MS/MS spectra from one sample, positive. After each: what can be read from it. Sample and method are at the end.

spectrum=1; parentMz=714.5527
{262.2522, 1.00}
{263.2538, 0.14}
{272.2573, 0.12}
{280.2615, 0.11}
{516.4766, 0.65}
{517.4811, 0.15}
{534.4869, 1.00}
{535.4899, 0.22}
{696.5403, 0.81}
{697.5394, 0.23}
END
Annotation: Tentatively the lipid HexCer 34:2;O3 (C40H75NO9, [M+H]+). (p = 0.61). tR 14.8 min.
Peaks: 534.4869 C34H64NO3+; 516.4766 C34H62NO2+; 280.2615 C18H34NO+; 272.2573 C16H34NO2+; 262.2522 C18H32N+

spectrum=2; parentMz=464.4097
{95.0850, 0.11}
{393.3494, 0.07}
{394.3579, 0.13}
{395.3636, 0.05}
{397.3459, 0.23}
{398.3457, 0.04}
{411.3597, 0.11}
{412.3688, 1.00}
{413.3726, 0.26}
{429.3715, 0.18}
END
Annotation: C29H54NO3+; most likely C29H50O3 as [M+NH4]+. No structure assigned. Class: Steroids and steroid derivatives. (p = 0.86). tR 15.2 min.
Peaks: 429.3715 C29H49O2+ loss of H2O + NH3; 412.3688 C29H48O+•; 411.3597 C29H47O+ loss of 2 H2O + NH3; 394.3579 C29H46+•; 393.3494 C29H45+ loss of H9NO3; 95.0850 C7H11+

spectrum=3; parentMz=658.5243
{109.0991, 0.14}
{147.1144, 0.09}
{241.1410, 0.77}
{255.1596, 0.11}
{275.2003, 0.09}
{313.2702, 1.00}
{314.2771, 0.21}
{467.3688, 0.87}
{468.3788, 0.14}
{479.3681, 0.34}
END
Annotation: C37H72NO8+; most likely C37H68O8 as [M+NH4]+. No structure assigned. (p = 0.97). tR 15.0 min.
Peaks: 467.3688 C28H51O5+; 255.1596 C17H21NO+•; 241.1410 C13H21O4+

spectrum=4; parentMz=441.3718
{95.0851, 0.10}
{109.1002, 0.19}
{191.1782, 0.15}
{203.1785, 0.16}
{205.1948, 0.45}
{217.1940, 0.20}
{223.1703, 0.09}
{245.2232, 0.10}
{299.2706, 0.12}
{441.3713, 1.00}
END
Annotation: The ion is C30H49O2+. (p = 1.00). tR 15.1 min.
Peaks: 441.3713 C30H49O2+ precursor; 299.2706 C22H35+; 217.1940 C16H25+; 203.1785 C15H23+; 191.1782 C14H23+; 109.1002 C8H13+; 95.0851 C7H11+

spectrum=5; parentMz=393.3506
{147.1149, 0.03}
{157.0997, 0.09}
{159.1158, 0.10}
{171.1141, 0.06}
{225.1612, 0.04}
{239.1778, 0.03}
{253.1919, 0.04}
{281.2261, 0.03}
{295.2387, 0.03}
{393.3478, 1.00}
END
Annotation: Tentative composition C29H45+. (p = 0.74). tR 15.0 min.
Peaks: 393.3478 C29H45+ precursor; 239.1778 C18H23+; 159.1158 C12H15+; 157.0997 C12H13+; 147.1149 C11H15+

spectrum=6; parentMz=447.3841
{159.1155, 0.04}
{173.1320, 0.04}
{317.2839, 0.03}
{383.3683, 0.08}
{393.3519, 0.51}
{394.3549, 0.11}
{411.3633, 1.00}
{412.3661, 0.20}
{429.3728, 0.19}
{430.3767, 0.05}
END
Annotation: Losses from the precursor: H2O to 429.3728, 3 H2O to 393.3519. tR 15.0 min.

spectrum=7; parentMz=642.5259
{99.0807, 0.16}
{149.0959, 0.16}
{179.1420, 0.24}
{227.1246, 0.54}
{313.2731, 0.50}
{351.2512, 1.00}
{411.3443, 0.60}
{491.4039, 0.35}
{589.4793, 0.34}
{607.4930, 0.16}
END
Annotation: Tentative composition C35H73NNaO7+. (p = 0.54). tR 15.4 min.
Peaks: 351.2512 C21H35O4+; 313.2731 C19H37O3+; 227.1246 C10H20NaO4+; 179.1420 C12H19O+; 149.0959 C10H13O+; 99.0807 C6H11O+

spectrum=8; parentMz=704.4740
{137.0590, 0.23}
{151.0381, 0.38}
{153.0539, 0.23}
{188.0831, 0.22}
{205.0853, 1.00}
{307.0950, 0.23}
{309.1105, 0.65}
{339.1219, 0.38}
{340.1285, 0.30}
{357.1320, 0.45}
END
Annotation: Tentative formulas, best first: C40H66NO9+ (score 0.27, explains 92%). By mass alone: 153.0539 C8H9O3+. tR 14.8 min.

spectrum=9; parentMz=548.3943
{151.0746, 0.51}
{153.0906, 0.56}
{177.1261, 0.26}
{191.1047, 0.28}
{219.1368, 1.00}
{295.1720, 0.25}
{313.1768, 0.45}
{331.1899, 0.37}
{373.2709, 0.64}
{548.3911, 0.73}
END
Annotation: By mass alone: 153.0906 C9H13O2+. tR 14.9 min.

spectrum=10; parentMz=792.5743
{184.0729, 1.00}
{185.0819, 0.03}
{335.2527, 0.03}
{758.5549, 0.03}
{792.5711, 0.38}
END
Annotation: Likely the lipid PC 34:1;O2 (C42H82NO10P, [M+H]+). (p = 0.80). tR 15.5 min.
Peaks: 792.5711 C42H83NO10P+ precursor; 184.0729 C5H15NO4P+

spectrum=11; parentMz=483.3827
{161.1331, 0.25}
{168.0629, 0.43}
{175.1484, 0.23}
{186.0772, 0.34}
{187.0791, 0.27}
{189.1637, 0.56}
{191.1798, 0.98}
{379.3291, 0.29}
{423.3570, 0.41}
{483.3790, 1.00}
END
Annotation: The ion is C32H51O3+. This scan alone may not settle the call. tR 14.9 min.

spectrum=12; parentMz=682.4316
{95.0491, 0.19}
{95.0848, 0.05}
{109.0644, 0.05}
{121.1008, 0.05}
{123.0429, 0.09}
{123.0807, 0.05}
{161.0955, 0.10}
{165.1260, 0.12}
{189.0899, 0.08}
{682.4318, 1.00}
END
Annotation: By mass alone: 109.0644 C7H9O+, 95.0848 C7H11+, 95.0491 C6H7O+. tR 15.1 min.

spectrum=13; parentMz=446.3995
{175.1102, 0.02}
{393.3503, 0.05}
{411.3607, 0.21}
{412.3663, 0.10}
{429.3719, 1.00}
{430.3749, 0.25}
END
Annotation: C29H52NO2+; most likely C29H48O2 as [M+NH4]+. No structure assigned. tR 15.2 min.

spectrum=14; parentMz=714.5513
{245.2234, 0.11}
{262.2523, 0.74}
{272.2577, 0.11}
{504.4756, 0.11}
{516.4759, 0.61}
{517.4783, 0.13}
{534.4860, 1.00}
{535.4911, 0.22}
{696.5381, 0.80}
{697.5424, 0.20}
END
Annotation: Tentatively the lipid HexCer 34:2;O3 (C40H75NO9, [M+H]+). (p = 0.60). tR 14.7 min.
Peaks: 696.5381 C40H74NO8+ loss of H2O; 534.4860 C34H64NO3+; 516.4759 C34H62NO2+; 504.4756 C33H62NO2+; 272.2577 C16H34NO2+; 262.2523 C18H32N+

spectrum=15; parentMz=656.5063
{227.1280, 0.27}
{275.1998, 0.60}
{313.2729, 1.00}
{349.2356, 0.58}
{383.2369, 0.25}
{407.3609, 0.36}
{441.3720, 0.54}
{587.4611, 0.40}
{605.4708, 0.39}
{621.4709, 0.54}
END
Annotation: Tentative composition C37H70NO8+. This scan alone may not settle the call. tR 15.4 min.

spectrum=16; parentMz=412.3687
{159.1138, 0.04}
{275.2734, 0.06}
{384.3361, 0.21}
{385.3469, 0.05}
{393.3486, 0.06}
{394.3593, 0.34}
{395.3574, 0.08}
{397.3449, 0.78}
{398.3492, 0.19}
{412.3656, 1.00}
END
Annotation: Losses from the precursor: C2H4 to 384.3361. tR 14.8 min.

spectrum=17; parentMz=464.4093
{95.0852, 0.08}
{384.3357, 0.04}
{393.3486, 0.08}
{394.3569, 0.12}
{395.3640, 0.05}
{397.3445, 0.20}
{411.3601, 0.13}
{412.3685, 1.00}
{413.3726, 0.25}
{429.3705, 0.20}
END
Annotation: C29H54NO3+; most likely C29H50O3 as [M+NH4]+. No structure assigned. Class: Steroids and steroid derivatives. (p = 0.86). tR 15.1 min.
Peaks: 429.3705 C29H49O2+ loss of H2O + NH3; 412.3685 C29H48O+•; 411.3601 C29H47O+ loss of 2 H2O + NH3; 397.3445 C28H45O+ loss of CH9NO2; 394.3569 C29H46+•; 393.3486 C29H45+ loss of H9NO3; 95.0852 C7H11+

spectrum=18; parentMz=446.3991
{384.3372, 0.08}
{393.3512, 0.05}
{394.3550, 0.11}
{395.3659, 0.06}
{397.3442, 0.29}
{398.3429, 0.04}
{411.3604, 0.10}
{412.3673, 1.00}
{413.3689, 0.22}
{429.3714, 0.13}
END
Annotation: C29H52NO2+; most likely C29H48O2 as [M+NH4]+. No structure assigned. (p = 0.89). tR 14.8 min.
Peaks: 429.3714 C29H49O2+ loss of NH3; 412.3673 C29H48O+•; 411.3604 C29H47O+ loss of H2O + NH3; 397.3442 C28H45O+ loss of CH7NO

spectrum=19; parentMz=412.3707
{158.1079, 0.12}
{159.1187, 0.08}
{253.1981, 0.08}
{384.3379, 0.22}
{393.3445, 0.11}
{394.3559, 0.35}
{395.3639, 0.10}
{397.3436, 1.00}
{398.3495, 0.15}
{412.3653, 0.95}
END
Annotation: Losses from the precursor: C2H4 to 384.3379. tR 14.8 min.

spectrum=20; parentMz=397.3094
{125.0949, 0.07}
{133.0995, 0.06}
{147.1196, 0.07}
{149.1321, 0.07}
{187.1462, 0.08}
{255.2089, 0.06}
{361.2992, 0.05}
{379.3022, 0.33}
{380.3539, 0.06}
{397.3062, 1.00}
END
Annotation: Tentative composition C27H41O2+. May be an in-source fragment. tR 15.4 min.

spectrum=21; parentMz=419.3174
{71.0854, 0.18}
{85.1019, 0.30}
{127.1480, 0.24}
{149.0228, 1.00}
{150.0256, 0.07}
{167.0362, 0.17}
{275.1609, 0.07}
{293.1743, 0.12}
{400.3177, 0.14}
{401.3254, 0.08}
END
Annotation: Tentative formulas, best first: C23H47O4S+ (score 0.12, explains 44%). By mass alone: 127.1480 C9H19+, 71.0854 C5H11+. tR 15.3 min.

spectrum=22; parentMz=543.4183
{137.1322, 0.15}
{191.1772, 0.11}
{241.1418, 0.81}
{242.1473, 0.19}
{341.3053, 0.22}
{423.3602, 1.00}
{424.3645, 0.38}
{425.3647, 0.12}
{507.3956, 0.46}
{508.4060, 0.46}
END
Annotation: Losses from the precursor: 2 H2O to 507.3956. By mass alone: 137.1322 C10H17+. tR 15.4 min.

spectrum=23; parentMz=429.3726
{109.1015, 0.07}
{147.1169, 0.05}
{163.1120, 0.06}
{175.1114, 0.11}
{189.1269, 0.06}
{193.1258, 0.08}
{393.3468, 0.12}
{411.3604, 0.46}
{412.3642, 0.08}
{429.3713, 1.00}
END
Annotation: The ion is C29H49O2+. This scan alone may not settle the call. (p = 0.97). tR 15.5 min.
Peaks: 429.3713 C29H49O2+ precursor; 411.3604 C29H47O+ loss of H2O; 189.1269 C13H17O+; 175.1114 C12H15O+

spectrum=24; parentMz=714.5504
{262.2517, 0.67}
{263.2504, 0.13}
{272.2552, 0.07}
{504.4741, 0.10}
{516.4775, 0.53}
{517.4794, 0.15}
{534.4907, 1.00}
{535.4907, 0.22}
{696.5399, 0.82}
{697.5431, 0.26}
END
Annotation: The ion is C40H76NO9+. tR 14.7 min.

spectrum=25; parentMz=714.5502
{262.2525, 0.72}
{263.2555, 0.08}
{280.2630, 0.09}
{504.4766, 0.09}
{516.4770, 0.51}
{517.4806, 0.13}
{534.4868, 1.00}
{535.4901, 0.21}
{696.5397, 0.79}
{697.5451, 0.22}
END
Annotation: Tentatively the lipid HexCer 34:2;O3 (C40H75NO9, [M+H]+). tR 14.7 min.

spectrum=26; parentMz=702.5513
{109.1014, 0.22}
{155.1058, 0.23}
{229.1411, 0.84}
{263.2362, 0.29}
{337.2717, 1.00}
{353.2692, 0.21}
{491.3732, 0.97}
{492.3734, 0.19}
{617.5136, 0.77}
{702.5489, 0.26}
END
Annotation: Tentative composition C39H76NO9+. (p = 0.67). tR 14.7 min.
Peaks: 702.5489 C39H76NO9+ precursor; 353.2692 C24H35NO+•; 337.2717 C21H37O3+; 263.2362 C18H31O+; 229.1411 C12H21O4+; 155.1058 C9H15O2+; 109.1014 C8H13+

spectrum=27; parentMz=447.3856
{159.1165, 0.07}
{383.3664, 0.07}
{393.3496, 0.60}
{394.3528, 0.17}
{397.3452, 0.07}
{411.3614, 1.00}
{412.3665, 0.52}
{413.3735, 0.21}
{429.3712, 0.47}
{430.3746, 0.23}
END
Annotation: Losses from the precursor: 2 H2O to 411.3614. By mass alone: 159.1165 C12H15+. tR 15.2 min.

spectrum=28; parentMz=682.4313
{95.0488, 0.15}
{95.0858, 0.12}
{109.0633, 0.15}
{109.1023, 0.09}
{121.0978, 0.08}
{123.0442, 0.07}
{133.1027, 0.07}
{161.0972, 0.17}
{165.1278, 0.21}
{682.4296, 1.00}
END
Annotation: By mass alone: 95.0488 C6H7O+. tR 15.5 min.

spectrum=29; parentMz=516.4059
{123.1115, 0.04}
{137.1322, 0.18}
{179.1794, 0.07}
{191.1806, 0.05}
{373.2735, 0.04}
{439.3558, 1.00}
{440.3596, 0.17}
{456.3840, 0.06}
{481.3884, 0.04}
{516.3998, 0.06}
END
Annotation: Tentative formulas, best first: C29H58NO4S+ (score 0.10, explains 51%). By mass alone: 137.1322 C10H17+. tR 14.8 min.

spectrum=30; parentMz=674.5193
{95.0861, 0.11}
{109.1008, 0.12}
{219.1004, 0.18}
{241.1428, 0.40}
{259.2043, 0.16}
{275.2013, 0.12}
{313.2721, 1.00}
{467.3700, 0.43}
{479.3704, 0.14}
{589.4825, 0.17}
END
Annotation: By mass alone: 109.1008 C8H13+. tR 14.9 min.

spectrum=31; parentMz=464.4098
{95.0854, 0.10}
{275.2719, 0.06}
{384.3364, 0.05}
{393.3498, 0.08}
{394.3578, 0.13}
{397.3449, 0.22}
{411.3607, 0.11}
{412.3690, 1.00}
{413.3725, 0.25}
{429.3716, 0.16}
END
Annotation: C29H54NO3+; most likely C29H50O3 as [M+NH4]+. No structure assigned. Class: Steroids and steroid derivatives. (p = 0.86). tR 15.2 min.
Peaks: 429.3716 C29H49O2+ loss of H2O + NH3; 412.3690 C29H48O+•; 411.3607 C29H47O+ loss of 2 H2O + NH3; 397.3449 C28H45O+ loss of CH9NO2; 394.3578 C29H46+•; 393.3498 C29H45+ loss of H9NO3; 275.2719 C20H35+; 95.0854 C7H11+

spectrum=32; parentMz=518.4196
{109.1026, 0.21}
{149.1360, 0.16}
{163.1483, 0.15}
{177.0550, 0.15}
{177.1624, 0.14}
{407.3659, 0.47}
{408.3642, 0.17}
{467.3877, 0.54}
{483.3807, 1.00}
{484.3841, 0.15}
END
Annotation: C32H56NO4+; most likely C32H52O4 as [M+NH4]+. No structure assigned. tR 15.1 min.

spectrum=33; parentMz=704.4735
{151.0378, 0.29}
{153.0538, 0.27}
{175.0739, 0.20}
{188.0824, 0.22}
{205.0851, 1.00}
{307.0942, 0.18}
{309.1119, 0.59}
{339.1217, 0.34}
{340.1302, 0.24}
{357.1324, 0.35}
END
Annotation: Tentative formulas, best first: C40H66NO9+ (score 0.51, explains 92%). Top candidate: [M+H]+ of C40H65NO9. If C40H66NO9+: assigned ions: 357.1324 C20H21O6+, 340.1302 C23H18NO2+, 339.1217 C20H19O5+, 307.0942 C19H15O4+, 205.0851 C12H13O3+, 175.0739 C11H11O2+, 153.0538 C8H9O3+, 151.0378 C8H7O3+. tR 14.8 min.

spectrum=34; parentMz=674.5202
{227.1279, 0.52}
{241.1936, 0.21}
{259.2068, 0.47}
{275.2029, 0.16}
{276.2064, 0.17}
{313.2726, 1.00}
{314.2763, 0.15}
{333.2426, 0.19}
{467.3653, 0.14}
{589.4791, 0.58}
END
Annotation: No confident match or formula. tR 14.8 min.

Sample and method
Organism: Euphorbia acanthothamnos
Mass spectrometer: maXis
Preparation in this study: Frozen whole plants ground, extracted with ethyl acetate then acetonitrile under sonication, redissolved at 10 mg/ml in methanol/acetonitrile 3:7 with ammonium formate; qTOF maXis II, ESI positive, reverse phase C18.
Material: whole plant, pooled specimens
Setting: botanical garden greenhouse
Extract: ethyl acetate then acetonitrile
Method: LC-MS/MS reverse phase C18, ESI positive, qTOF maXis II
Title: Metabolomic profiles of 43 Euphorbia species
Accession: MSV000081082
